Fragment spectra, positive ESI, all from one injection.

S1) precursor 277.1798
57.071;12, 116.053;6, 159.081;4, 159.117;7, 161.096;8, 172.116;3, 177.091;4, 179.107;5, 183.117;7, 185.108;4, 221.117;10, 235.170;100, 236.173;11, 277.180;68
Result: Likely formula C17H24O3 ([M+H]+, ion C17H25O3+). (p = 0.87). Retention time: 26.2 min.
Peak assignments: 57.071 = C4H9+; 159.081 = C11H11O+; 159.117 = C12H15+; 161.096 = C11H13O+; 179.107 = C11H15O2+ loss of C6H10O; 183.117 = C14H15+ loss of C3H10O3; 221.117 = C13H17O3+ loss of C4H8; 235.170 = C15H23O2+ loss of C2H2O; 277.180 = precursor
Candidates for C17H24O3 [M+H]+, with the chance of each: (2,6-ditert-butyl-4-formylphenyl) acetate, CC(=O)Oc1c(C(C)(C)C)cc(C=O)cc1C(C)(C)C (0.05); (3,6-ditert-butyl-2-formylphenyl) acetate, CC(=O)Oc1c(C(C)(C)C)ccc(C(C)(C)C)c1C=O (0.04); C=C1C(C2C(CCC(C)=O)C2(C)C)=CCC1OC(C)=O (0.04); something else (0.87)

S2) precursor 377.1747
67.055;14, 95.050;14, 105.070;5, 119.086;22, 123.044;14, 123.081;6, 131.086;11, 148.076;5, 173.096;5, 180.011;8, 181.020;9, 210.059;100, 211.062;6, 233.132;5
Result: Best ion formula, uncertain: C24H25O4+. This scan alone may not settle the call. Retention time: 25.4 min.

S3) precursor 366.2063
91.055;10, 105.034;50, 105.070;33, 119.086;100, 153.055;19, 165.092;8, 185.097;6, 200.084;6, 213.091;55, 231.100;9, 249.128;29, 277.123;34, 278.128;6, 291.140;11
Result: Best ion formula, uncertain: C23H28NO3+. (p = 0.66). Retention time: 24.7 min.
Peak assignments: 91.055 = C7H7+; 105.034 = C7H5O+; 105.070 = C8H9+; 119.086 = C9H11+; 153.055 = C8H9O3+; 165.092 = C10H13O2+; 185.097 = C13H13O+; 213.091 = C14H13O2+; 249.128 = C18H17O+; 291.140 = C20H19O2+ loss of C3H9NO

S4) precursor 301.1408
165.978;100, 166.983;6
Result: Ion formula C16H22NaO4+; adduct and structure open. Another ion of the same compound would help confirm this. Retention time: 27.3 min.

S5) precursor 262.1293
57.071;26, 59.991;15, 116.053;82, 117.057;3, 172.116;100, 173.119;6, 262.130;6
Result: Likely formula C12H23NOS2 ([M+H]+, ion C12H24NOS2+). (p = 0.85). Retention time: 24.9 min.
Peak assignments: 57.071 = C4H9+; 59.991 = CH2NS+; 116.053 = C5H10NS+; 172.116 = C9H18NS+ loss of C3H6OS; 262.130 = precursor
Candidates for C12H23NOS2 [M+H]+, with the chance of each: CCCCN(CCCC)C(=S)SCC(C)=O (in silico) (0.15); CCCCN(CCCC)C(=S)SCC1CO1 (in silico) (0.03); something else (0.82)

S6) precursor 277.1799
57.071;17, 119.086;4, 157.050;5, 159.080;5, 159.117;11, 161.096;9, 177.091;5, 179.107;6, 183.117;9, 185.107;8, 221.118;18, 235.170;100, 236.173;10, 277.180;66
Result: Likely formula C17H24O3 ([M+H]+, ion C17H25O3+). (p = 0.85). Retention time: 25.6 min.
Peak assignments: 57.071 = C4H9+; 119.086 = C9H11+; 159.080 = C11H11O+; 159.117 = C12H15+; 161.096 = C11H13O+; 177.091 = C11H13O2+; 179.107 = C11H15O2+ loss of C6H10O; 183.117 = C14H15+ loss of C3H10O3; 221.118 = C13H17O3+ loss of C4H8; 235.170 = C15H23O2+ loss of C2H2O; 277.180 = precursor
Candidates for C17H24O3 [M+H]+, with the chance of each: (2,6-ditert-butyl-4-formylphenyl) acetate, CC(=O)Oc1c(C(C)(C)C)cc(C=O)cc1C(C)(C)C (0.05); (3,6-ditert-butyl-2-formylphenyl) acetate, CC(=O)Oc1c(C(C)(C)C)ccc(C(C)(C)C)c1C=O (0.04); C=C1C(C2C(CCC(C)=O)C2(C)C)=CCC1OC(C)=O (0.04); something else (0.87)

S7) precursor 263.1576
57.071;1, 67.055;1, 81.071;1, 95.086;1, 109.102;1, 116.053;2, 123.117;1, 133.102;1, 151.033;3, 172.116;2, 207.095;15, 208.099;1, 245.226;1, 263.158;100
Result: Likely formula C15H22N2S ([M+H]+, ion C15H23N2S+). (p = 0.77). Retention time: 26.0 min.
Peak assignments: 57.071 = C4H9+; 81.071 = C6H9+; 95.086 = C7H11+; 109.102 = C8H13+; 116.053 = C5H10NS+; 151.033 = C7H7N2S+; 172.116 = C9H18NS+ loss of C6H5N; 207.095 = C11H15N2S+ loss of C4H8; 263.158 = precursor
Candidates for C15H22N2S [M+H]+, with the chance of each: N,N-dibutyl-1,3-benzothiazol-2-amine, CCCCN(CCCC)c1nc2ccccc2s1 (0.24); N,N-bis(2-methylpropyl)-1,3-benzothiazol-2-amine, CC(C)CN(CC(C)C)c1nc2ccccc2s1 (0.04); something else (0.72)

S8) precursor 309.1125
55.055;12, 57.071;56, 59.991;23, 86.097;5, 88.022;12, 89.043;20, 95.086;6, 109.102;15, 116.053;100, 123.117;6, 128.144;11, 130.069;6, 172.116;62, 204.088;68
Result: Best ion formula, uncertain: C12H25N2OS3+. (p = 0.56). Retention time: 25.6 min.
Peak assignments: 55.055 = C4H7+; 57.071 = C4H9+; 59.991 = CH2NS+; 86.097 = C5H12N+; 88.022 = C3H6NS+; 89.043 = C4H9S+; 95.086 = C7H11+; 109.102 = C8H13+; 116.053 = C5H10NS+; 123.117 = C9H15+; 128.144 = C8H18N+; 130.069 = C6H12NS+; 172.116 = C9H18NS+; 204.088 = C9H18NS2+

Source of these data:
Source given for the study: environmental samples
Study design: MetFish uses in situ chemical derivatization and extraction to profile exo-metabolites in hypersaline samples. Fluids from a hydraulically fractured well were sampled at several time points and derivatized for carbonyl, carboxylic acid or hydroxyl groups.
This injection: method: hydroxyl derivatization
Study: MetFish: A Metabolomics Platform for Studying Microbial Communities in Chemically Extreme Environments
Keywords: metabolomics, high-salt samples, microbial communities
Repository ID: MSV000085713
